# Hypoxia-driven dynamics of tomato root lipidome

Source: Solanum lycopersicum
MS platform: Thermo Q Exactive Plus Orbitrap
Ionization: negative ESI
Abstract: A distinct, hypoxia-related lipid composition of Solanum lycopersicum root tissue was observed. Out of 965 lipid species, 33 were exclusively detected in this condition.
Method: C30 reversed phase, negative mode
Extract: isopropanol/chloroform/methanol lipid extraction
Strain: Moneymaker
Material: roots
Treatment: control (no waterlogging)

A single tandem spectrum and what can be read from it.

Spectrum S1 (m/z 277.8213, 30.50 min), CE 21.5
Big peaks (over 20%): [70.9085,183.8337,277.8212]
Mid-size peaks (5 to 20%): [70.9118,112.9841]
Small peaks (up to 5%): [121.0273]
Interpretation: Likely inorganic or metal-containing ion.
